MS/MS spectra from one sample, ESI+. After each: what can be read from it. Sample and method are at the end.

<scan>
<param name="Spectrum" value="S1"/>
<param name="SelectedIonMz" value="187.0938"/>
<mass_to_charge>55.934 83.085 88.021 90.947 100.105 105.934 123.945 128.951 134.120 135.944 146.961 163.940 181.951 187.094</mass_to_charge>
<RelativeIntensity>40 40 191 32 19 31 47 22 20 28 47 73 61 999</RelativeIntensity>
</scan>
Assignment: No annotation. RT 8.1 min.

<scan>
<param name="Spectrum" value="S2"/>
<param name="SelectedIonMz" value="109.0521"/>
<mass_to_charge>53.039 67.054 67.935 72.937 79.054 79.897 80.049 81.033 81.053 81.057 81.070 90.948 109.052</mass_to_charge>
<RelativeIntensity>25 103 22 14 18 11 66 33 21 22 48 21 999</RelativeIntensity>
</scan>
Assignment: Losses from the precursor: CO to 81.057. Fragments with one fitting formula: 81.033 C5H5O+, 80.049 C5H6N+, 79.054 C6H7+, 67.054 C5H7+, 53.039 C4H5+. RT 8.1 min.

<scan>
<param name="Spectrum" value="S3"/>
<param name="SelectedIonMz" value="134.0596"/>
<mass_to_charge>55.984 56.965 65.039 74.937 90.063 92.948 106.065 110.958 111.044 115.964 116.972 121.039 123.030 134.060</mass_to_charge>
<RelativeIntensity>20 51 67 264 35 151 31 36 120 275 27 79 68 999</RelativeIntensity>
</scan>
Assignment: Ion formula C8H8NO+; adduct and structure open. A better scan would help confirm this. RT 8.1 min.

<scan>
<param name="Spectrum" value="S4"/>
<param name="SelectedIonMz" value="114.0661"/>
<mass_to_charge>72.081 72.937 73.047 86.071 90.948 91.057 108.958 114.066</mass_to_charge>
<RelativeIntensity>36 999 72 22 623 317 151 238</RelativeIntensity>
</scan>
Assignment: Tentative composition C4H8N3O+. This spectrum alone may not be enough to confirm it. Some main peaks are unassigned, so the spectrum may be mixed. RT 8.1 min.

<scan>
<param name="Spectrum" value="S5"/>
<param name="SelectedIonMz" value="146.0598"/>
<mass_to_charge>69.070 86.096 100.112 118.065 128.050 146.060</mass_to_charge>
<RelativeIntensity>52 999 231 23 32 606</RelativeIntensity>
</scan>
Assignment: Ion formula C9H8NO+; adduct and structure open. Some main peaks are unassigned, so the spectrum may be mixed. RT 8.1 min.

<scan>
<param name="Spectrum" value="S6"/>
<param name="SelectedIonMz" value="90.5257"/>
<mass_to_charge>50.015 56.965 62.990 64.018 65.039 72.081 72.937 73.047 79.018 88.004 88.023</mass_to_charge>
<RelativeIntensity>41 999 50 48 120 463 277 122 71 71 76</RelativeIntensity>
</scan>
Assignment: Unknown. RT 8.1 min.

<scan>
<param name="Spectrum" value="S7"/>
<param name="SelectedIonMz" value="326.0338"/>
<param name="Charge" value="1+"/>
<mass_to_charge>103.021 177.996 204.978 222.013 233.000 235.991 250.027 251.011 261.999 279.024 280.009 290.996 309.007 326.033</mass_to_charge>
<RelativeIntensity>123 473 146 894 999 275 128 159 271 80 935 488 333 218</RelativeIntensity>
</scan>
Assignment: Reads as metal adduct ion. (p = 0.52). RT 8.1 min.

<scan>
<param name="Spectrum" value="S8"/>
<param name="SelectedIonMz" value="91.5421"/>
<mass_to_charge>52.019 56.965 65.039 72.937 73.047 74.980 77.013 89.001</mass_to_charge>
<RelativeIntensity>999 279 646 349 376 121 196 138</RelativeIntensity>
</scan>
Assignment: Unknown. RT 8.1 min.

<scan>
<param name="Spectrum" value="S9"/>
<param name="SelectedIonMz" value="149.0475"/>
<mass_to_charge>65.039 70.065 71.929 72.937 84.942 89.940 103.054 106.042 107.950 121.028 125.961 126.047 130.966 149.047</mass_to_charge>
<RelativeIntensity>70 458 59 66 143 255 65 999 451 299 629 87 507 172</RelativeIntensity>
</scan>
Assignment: Losses from the precursor: HNCO to 106.042. Fragments with one fitting formula: 103.054 C8H7+, 70.065 C4H8N+. Commonly read as 70.065 (proline immonium), though other structures fit. RT 8.1 min.

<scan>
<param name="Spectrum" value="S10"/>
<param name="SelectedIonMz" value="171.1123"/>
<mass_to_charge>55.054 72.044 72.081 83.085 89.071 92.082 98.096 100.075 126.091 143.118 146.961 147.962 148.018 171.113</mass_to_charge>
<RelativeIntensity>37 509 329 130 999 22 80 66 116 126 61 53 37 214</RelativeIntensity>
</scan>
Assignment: C8H15N2O2+; most likely C8H14N2O2 as [M+H]+. No structure assigned. Class: Carboxylic acids and derivatives. (p = 0.86). RT 8.2 min.
Chance of each structure for C8H14N2O2 [M+H]+: 2-methyl-5-propan-2-yl-2,5-dihydropyrazine-3,6-diol, CC1N=C(O)C(C(C)C)N=C1O, p=18%; not listed, p=82%
Annotated peaks: 72.044 = C3H6NO+ (loss of C5H9NO); 72.081 = C4H10N+ (loss of C4H5NO2); 83.085 = C6H11+ (loss of C2H4N2O2); 89.071 = C3H9N2O+ (loss of C5H6O); 98.096 = C6H12N+ (loss of C2H3NO2); 100.075 = C5H10NO+ (loss of C3H5NO); 126.091 = C7H12NO+ (loss of CH3NO); 143.118 = C7H15N2O+ (loss of CO); 171.113 = C8H15N2O2+ precursor

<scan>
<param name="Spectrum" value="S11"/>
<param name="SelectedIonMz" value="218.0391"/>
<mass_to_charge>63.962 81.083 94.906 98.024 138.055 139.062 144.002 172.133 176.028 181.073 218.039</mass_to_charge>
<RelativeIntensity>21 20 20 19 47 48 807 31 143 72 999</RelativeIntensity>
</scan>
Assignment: Tentative composition C9H11ClNO3+. What was isolated is the M+2 isotope of that ion. RT 8.2 min.

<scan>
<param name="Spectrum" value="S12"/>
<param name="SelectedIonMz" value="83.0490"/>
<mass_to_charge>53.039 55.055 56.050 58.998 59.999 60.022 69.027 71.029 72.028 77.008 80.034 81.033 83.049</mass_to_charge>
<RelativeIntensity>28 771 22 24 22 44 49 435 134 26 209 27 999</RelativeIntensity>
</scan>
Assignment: Ion formula C5H7O+; adduct and structure open. RT 8.2 min.

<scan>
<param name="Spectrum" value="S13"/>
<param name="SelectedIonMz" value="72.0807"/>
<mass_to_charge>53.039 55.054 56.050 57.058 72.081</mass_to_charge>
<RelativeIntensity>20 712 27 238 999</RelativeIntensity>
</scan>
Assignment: C4H10N+; most likely C4H9N as [M+H]+. No structure assigned. (p = 0.92). RT 8.2 min.
Chance of each structure: Pyrrolidine, C1CCNC1 as [M+H]+, p=19%; 1-amino-2-methylpropan-2-ol, CC(C)(O)CN as [M+H-H2O]+, p=5%; not listed, p=76%
Annotated peaks: 55.054 = C4H7+ (loss of NH3); 72.081 = C4H10N+ precursor

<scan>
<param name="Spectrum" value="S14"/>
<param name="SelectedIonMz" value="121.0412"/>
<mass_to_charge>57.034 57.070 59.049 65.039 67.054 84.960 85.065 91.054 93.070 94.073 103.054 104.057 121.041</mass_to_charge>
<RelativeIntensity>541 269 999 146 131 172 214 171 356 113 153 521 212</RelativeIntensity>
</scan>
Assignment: C5H10ClO+; most likely C5H9ClO as [M+H]+. No structure assigned. (p = 0.83). RT 8.2 min.
Chance of each structure for C5H9ClO [M+H]+: 3-(1-chloroethyl)oxetane, CC(Cl)C1COC1, p=6%; 2-(chloromethyl)-2,3-dimethyloxirane, CC1OC1(C)CCl (in silico), p=4%; 2-(chloromethyl)oxolane, ClCC1CCCO1, p=3%; not listed, p=87%
Annotated peaks: 57.034 = C3H5O+ (loss of C2H5Cl); 57.070 = C4H9+ (loss of CHClO); 59.049 = C3H7O+ (loss of C2H3Cl); 67.054 = C5H7+ (loss of H3ClO); 85.065 = C5H9O+ (loss of HCl); 121.041 = C5H10ClO+ precursor

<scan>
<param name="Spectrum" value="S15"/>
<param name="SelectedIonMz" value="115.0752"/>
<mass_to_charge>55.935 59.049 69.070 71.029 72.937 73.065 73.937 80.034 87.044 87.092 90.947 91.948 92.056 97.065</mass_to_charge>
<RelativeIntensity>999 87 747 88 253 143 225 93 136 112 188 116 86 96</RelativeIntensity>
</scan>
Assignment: C6H11O2+; most likely C6H10O2 as [M+H]+. No structure assigned. Some main peaks are unassigned, so the spectrum may be mixed. RT 8.2 min.

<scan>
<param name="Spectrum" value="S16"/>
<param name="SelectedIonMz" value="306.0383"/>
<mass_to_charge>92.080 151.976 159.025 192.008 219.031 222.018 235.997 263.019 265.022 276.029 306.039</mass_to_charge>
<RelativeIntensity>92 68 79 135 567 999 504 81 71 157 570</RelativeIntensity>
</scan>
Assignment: Losses from the precursor: CH2O to 276.029. Tentative formulas, best first: C9H12N3O7S+ (score 0.83, explains 88%). If right, neutral C9H11N3O7S, [M+H]+. Under C9H12N3O7S+: peaks explained: 276.029 C8H10N3O6S+, 235.997 C5H6N3O6S+, 222.018 C5H8N3O5S+, 192.008 C4H6N3O4S+. RT 8.2 min.

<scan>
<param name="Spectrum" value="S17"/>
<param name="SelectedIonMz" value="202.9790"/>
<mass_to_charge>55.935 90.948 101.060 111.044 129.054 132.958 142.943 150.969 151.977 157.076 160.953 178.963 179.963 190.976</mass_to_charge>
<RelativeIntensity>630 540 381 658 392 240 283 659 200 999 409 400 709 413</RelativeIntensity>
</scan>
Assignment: Reads as inorganic or metal-containing ion. (p = 0.65). RT 8.2 min.

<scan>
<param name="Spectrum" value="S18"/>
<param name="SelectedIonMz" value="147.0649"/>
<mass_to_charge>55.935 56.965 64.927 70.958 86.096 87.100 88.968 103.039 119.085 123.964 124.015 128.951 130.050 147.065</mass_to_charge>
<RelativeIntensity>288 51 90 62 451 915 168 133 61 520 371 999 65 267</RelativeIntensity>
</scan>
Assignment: Fragments with one fitting formula: 103.039 C4H7O3+. RT 8.2 min.

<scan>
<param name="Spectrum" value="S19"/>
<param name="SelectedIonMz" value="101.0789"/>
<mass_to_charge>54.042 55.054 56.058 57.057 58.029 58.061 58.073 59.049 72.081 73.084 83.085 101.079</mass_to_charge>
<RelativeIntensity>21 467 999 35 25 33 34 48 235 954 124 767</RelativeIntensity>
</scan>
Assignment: Ion formula C5H10NO+; adduct and structure open. What was isolated is the M+1 isotope of that ion. RT 8.3 min.

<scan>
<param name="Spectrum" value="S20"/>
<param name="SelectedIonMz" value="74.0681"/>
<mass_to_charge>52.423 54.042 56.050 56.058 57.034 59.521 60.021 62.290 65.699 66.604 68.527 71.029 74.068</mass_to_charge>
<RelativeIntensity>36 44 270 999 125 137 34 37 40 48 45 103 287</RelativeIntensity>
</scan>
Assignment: Ion formula C4H9O+; adduct and structure open. What was isolated is the M+1 isotope of that ion. RT 8.3 min.

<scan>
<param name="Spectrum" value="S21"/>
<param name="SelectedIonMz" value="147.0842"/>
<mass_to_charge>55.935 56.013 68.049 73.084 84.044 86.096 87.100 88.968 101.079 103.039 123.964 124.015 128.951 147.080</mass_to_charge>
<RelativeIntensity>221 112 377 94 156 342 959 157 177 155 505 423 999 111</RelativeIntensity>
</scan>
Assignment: Ion formula C6H12NO3+; adduct and structure open. What was isolated is the M+1 isotope of that ion. RT 8.3 min.

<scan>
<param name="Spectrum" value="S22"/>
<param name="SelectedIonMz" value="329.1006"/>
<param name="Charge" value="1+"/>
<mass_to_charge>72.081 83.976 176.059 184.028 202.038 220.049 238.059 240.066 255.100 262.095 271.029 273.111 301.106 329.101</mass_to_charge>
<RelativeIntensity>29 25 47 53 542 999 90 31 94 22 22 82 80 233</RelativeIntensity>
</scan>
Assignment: Tentative formulas, best first: C13H18ClN4O4+ (score 0.09, explains 88%). RT 8.3 min.

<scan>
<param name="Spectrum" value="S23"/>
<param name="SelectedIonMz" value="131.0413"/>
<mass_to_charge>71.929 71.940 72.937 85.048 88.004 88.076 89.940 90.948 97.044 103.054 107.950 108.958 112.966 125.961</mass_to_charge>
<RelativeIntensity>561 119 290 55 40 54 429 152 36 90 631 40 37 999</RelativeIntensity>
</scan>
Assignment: Reads as inorganic or metal-containing ion. (p = 0.80). RT 8.3 min.

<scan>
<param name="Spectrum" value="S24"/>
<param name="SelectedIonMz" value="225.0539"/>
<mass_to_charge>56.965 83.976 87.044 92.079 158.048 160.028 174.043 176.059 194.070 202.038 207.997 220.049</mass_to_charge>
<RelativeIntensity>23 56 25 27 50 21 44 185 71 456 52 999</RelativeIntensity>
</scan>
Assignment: Likely calcium adduct ion: CaC8H13N2O3+. (p = 0.65). RT 8.3 min.

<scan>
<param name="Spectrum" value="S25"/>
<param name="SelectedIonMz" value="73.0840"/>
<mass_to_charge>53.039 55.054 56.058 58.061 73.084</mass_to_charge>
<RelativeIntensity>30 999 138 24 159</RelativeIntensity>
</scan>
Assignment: Ion formula C4H10N+; adduct and structure open. What was isolated is the M+1 isotope of that ion. (p = 0.98). RT 8.3 min.

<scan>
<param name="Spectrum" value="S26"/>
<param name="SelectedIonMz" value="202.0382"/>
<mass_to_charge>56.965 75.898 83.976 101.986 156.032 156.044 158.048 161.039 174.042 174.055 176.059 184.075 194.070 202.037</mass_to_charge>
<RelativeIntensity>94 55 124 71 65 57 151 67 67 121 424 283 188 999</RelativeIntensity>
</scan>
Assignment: Likely calcium adduct ion: CaC6H12NO4+. (p = 0.83). RT 8.3 min.

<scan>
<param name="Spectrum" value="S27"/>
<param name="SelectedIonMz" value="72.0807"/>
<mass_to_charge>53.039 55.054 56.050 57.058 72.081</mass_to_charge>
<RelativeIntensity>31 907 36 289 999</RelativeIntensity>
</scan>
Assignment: Ion formula C4H10N+; adduct and structure open. (p = 1.00). RT 8.3 min.
Annotated peaks: 55.054 = C4H7+ (loss of NH3); 72.081 = C4H10N+ precursor

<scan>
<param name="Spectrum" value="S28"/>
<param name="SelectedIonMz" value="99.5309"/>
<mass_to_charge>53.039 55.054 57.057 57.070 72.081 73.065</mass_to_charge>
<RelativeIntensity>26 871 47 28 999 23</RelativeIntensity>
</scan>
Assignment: No confident match or formula. RT 8.3 min.

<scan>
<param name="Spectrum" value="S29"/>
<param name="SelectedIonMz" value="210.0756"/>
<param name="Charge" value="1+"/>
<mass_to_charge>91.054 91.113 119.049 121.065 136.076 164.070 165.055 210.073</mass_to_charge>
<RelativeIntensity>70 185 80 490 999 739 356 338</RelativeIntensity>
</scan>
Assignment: [M+H]+ of C10H11NO4; best candidate, uncertain: N-Formyl-tyrosine, O=CNC(Cc1ccc(O)cc1)C(=O)O. (p = 0.67). RT 8.3 min.
Chance of each structure for C10H11NO4 [M+H]+: N-Formyl-tyrosine, O=CNC(Cc1ccc(O)cc1)C(=O)O, p=67%; [5-(2-formamidoethyl)-2-hydroxyphenyl] formate, O=CNCCc1ccc(O)c(OC=O)c1, p=4%; not listed, p=29%
Annotated peaks: 91.054 = C7H7+; 119.049 = C8H7O+ (loss of C2H5NO3); 121.065 = C8H9O+ (loss of C2H3NO3); 136.076 = C8H10NO+ (loss of C2H2O3); 164.070 = C9H10NO2+ (loss of CH2O2); 165.055 = C9H9O3+ (loss of CH3NO)

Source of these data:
Source: Homo sapiens
Preparation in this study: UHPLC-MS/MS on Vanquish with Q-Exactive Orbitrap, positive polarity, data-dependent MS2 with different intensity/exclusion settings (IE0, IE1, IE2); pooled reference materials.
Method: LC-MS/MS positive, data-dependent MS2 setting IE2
Material: serum
Data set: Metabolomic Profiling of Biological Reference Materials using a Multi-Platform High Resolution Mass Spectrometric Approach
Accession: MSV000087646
